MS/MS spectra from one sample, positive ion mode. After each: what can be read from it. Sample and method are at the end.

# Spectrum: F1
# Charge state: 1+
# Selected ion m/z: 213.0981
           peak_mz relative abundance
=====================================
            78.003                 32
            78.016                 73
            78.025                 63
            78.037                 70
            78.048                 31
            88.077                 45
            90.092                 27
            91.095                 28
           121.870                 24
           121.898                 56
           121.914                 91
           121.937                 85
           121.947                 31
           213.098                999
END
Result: Ion formula probably C7H18NO4S+. What was isolated is the M+1 isotope of that ion. Retention time: 25 s.

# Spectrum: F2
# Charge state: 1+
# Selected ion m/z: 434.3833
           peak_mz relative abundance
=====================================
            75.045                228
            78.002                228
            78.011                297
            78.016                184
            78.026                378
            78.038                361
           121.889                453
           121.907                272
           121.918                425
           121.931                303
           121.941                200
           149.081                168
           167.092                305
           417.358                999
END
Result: Composition C24H52NO5+; not identified further. This scan alone may not settle the call. Much of the strong signal is not assigned to this ion. Retention time: 146 s.

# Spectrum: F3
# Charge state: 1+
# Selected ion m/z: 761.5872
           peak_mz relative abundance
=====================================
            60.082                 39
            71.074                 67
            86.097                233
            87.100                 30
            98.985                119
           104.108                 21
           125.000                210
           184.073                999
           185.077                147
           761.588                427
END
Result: Composition C42H83NO8P+; not identified further. What was isolated is the M+1 isotope of that ion. Retention time: 133 s.

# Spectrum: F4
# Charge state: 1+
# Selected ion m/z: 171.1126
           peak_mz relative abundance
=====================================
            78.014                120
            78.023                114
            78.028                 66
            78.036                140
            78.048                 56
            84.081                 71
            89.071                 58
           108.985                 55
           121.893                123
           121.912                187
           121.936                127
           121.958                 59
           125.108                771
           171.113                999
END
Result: Ion C8H15N2O2+, likely [M+H]+ of C8H14N2O2; structure open. Retention time: 167 s.

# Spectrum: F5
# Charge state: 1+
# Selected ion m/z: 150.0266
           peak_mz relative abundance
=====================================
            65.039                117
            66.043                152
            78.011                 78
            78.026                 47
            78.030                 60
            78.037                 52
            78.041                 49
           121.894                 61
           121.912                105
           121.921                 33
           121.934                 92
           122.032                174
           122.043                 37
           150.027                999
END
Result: Precursor loses CO to 122.032. No confident formula. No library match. Retention time: 163 s.

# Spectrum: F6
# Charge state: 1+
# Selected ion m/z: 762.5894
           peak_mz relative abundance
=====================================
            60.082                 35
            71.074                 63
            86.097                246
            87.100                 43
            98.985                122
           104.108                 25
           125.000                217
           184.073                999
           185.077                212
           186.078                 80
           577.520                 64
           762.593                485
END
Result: Ion C42H83NO8P+, likely [M+H]+ of C42H82NO8P; structure open. Likely class: Glycerophospholipids. What was isolated is the M+2 isotope of that ion. Retention time: 142 s.

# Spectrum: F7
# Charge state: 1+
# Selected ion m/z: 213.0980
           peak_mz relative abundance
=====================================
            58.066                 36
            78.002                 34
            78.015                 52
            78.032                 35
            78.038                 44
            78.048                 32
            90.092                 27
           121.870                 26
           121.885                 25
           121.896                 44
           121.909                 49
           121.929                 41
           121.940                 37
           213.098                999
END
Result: Composition C7H18NO4S+; not identified further. What was isolated is the M+1 isotope of that ion. Retention time: 102 s.

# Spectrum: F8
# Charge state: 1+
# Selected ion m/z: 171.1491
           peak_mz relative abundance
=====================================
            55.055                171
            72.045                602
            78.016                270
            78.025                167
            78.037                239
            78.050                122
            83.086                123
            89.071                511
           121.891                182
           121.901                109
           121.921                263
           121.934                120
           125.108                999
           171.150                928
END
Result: Ion formula probably C9H19N2O+. Retention time: 14 s.
Peak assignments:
- m/z 55.055 C4H7+
- m/z 72.045 C3H6NO+ (C6H13N lost)
- m/z 83.086 C6H11+ (C3H8N2O lost)
- m/z 89.071 C3H9N2O+ (C6H10 lost)
- m/z 125.108 C7H13N2+ (C2H6O lost)
- m/z 171.150 C9H19N2O+ precursor
Possible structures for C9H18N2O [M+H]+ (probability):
- 3-Cyclohexyl-1,1-dimethylurea, CN(C)C(=O)NC1CCCCC1, p=18%
- something else, p=82%

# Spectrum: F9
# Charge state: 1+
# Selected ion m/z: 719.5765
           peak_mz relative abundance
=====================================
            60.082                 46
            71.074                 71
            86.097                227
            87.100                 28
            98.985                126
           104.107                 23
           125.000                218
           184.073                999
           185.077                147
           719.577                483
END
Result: Lipid PC O-32:1 (C40H80NO7P, [M+H]+); chains and positions are not fixed. What was isolated is the M+1 isotope of that ion. Retention time: 142 s.

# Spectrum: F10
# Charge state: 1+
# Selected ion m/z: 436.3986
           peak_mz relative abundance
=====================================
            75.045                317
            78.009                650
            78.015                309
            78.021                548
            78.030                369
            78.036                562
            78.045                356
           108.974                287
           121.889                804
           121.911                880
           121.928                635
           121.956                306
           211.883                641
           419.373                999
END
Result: Composition C24H54NO5+; not identified further. Another ion of the same compound would help confirm this. Much of the strong signal is not assigned to this ion. Retention time: 152 s.

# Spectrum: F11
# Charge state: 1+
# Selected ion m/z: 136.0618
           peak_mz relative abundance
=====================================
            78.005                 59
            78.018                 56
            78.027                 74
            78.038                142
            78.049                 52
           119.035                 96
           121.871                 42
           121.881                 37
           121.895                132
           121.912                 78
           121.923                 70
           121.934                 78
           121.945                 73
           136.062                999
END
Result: Precursor loses NH3 to 119.035. No confident formula. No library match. Retention time: 11 s.

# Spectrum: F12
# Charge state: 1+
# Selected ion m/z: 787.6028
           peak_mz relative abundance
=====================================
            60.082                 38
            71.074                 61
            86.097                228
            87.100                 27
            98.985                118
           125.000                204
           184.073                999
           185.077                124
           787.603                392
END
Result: Composition C44H85NO8P+; not identified further. Likely class: Glycerophospholipids. What was isolated is the M+1 isotope of that ion. Retention time: 133 s.

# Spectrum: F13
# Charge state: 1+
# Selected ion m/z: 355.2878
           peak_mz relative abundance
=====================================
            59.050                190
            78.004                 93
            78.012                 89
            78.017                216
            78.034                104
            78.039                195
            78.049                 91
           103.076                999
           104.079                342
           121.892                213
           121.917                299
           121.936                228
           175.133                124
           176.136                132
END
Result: Ion formula probably C17H40NO6+. What was isolated is the M+1 isotope of that ion. Retention time: 16 s.

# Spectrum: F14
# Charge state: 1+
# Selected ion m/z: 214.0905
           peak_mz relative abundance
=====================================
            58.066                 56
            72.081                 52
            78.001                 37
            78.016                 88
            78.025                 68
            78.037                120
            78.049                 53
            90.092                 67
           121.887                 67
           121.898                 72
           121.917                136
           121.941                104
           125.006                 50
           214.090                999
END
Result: Ion formula probably C7H18NO4S+. What was isolated is the M+2 isotope of that ion. Retention time: 94 s.

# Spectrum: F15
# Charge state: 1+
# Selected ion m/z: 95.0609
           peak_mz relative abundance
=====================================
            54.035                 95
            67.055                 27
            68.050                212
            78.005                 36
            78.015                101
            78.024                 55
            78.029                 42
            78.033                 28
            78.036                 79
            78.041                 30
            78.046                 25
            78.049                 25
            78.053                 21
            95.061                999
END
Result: Composition C5H7N2+; not identified further. Retention time: 14 s.

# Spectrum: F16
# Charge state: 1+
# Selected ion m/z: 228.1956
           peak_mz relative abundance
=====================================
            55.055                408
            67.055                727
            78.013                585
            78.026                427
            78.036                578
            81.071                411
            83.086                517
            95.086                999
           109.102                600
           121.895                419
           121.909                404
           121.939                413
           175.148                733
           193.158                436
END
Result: Composition C13H26NO2+; not identified further. Retention time: 161 s.

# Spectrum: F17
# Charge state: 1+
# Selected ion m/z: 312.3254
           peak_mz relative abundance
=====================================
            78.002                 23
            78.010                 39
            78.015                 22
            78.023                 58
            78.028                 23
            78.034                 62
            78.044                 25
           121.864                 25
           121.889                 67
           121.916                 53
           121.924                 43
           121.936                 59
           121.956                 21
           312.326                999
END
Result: No confident formula. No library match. Retention time: 152 s.

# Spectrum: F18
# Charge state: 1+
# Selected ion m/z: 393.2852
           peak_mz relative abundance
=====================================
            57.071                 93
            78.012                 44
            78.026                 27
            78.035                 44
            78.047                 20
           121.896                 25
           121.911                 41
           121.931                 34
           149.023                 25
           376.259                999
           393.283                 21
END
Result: Composition C21H37N4O3+; not identified further. Another ion of the same compound would help confirm this. Retention time: 144 s.

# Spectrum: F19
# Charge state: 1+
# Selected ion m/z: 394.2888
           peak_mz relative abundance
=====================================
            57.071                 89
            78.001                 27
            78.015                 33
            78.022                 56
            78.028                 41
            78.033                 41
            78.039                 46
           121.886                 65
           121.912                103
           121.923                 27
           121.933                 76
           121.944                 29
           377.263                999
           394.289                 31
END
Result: Ion formula probably C21H37N4O3+. What was isolated is the M+1 isotope of that ion. Retention time: 153 s.

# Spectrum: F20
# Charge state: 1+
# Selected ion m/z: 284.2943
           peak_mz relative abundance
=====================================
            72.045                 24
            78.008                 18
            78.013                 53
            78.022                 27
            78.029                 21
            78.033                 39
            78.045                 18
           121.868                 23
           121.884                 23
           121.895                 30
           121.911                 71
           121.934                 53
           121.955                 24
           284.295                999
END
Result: Ion formula probably C18H38NO+. This scan alone may not settle the call. Retention time: 148 s.

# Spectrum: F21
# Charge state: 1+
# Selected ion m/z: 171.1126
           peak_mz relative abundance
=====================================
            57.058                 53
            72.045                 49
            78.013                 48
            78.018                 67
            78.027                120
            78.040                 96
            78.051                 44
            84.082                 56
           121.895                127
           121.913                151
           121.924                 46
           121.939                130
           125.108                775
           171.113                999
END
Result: Ion C8H15N2O2+, likely [M+H]+ of C8H14N2O2; structure open. Likely class: Carboxylic acids and derivatives. Retention time: 91 s.
Peak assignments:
- m/z 72.045 C3H6NO+ (C5H9NO lost)
- m/z 84.082 C5H10N+ (C3H5NO2 lost)
- m/z 125.108 C7H13N2+ (CH2O2 lost)
- m/z 171.113 C8H15N2O2+ precursor

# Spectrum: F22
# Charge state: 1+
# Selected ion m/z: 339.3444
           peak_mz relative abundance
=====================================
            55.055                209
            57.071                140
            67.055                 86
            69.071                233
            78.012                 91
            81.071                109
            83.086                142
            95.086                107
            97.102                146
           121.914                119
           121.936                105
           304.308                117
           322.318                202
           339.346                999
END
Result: Lipid FA 22:1 amide (C22H43NO, [M+H]+); chains and positions are not fixed. What was isolated is the M+1 isotope of that ion. Retention time: 142 s.

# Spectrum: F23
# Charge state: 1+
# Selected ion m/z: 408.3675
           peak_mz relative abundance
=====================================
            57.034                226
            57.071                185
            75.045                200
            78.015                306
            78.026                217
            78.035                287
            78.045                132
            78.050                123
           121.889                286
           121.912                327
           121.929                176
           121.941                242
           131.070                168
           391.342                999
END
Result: No confident formula. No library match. Retention time: 150 s.

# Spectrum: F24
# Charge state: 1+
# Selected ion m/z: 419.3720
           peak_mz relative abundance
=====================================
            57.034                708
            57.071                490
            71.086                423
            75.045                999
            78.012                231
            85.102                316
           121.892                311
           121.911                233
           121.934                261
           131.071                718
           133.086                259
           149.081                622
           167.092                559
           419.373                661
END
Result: [M+H]+ of C24H50O5; a weak lead is 3-(2-hydroxy-3-octadecoxypropoxy)propane-1,2-diol, CCCCCCCCCCCCCCCCCCOCC(O)COCC(O)CO or something close to it. Likely class: Glycerolipids. Retention time: 150 s.
Peak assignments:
- m/z 57.034 C3H5O+
- m/z 57.071 C4H9+
- m/z 71.086 C5H11+
- m/z 75.045 C3H7O2+
- m/z 85.102 C6H13+
- m/z 131.071 C6H11O3+
- m/z 149.081 C6H13O4+
- m/z 167.092 C6H15O5+
- m/z 419.373 C24H51O5+ precursor
Possible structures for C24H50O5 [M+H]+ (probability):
- 3-(2-hydroxy-3-octadecoxypropoxy)propane-1,2-diol, CCCCCCCCCCCCCCCCCCOCC(O)COCC(O)CO, p=29%
- CC(C)CCCCCCCCCCCCCCCOCC(O)COCC(O)CO, p=23%
- CCCCCCC(C)CCCCCCCCCCOCC(O)COCC(O)CO, p=5%
- something else, p=43%

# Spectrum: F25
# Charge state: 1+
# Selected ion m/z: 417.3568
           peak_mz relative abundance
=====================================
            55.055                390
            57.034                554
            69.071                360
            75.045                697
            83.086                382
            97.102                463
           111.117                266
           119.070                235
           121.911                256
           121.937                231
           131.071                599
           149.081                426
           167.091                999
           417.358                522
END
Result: Ion C24H49O5+, likely [M+H]+ of C24H48O5; structure open. Likely class: Glycerolipids. Retention time: 144 s.
Peak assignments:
- m/z 55.055 C4H7+
- m/z 57.034 C3H5O+
- m/z 69.071 C5H9+
- m/z 75.045 C3H7O2+
- m/z 83.086 C6H11+
- m/z 97.102 C7H13+
- m/z 111.117 C8H15+
- m/z 119.070 C5H11O3+
- m/z 131.071 C6H11O3+
- m/z 149.081 C6H13O4+
- m/z 167.091 C6H15O5+
- m/z 417.358 C24H49O5+ precursor
Possible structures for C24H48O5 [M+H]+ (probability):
- CCCCCCCCC=CCCCCCCCCOCC(O)COCC(O)CO, p=44%
- CCCCCCCCC=CCCCCCCCCOC(CO)COCC(O)CO, p=12%
- something else, p=44%

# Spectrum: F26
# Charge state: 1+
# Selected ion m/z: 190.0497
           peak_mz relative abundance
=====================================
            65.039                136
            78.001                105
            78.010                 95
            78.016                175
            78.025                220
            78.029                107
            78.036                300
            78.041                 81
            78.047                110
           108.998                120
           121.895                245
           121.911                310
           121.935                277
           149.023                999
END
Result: Ion formula probably C10H8NO3+. The call may need more than this one scan. Much of the strong signal is not assigned to this ion. Retention time: 163 s.

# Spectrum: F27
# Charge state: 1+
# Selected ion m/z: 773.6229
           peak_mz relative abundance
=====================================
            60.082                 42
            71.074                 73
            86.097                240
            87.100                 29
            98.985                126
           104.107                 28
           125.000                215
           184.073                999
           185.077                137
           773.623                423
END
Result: Lipid PC O-36:2 (C44H86NO7P, [M+H]+); chains and positions are not fixed. What was isolated is the M+1 isotope of that ion. Retention time: 138 s.

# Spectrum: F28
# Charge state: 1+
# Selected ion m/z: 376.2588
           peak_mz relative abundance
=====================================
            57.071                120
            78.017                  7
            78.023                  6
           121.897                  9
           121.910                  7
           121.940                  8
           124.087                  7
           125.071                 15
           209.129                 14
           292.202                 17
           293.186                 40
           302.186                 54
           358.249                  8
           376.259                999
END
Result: Ion C21H34N3O3+, likely [M+H]+ of C21H33N3O3; structure open. Another ion of the same compound would help confirm this. Retention time: 148 s.
Peak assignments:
- m/z 57.071 C4H9+
- m/z 124.087 C6H10N3+
- m/z 125.071 C6H9N2O+
- m/z 209.129 C11H17N2O2+
- m/z 358.249 C21H32N3O2+ (H2O lost)
- m/z 376.259 C21H34N3O3+ precursor

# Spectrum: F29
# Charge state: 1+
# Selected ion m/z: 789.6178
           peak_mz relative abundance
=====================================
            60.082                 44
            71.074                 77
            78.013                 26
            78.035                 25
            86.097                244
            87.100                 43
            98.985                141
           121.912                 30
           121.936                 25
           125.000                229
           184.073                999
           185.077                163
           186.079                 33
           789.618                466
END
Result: Probably PC 36:1, C44H86NO8P, as [M+H]+. What was isolated is the M+1 isotope of that ion. Retention time: 148 s.

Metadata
Source: Mus musculus
Instrument: Thermo Q Exactive HF hybrid Orbitrap
Material: cultured cells
Treatment: vehicle (control)
Run details: vehicle: Vehicle; chromatography: HILIC; SeQuant ZIC- pHILIC (150 x 2.1mm, 5um)
Project: Targeting Pancreatic Cancer Metabolic Dependencies through Glutamine Antagonism.
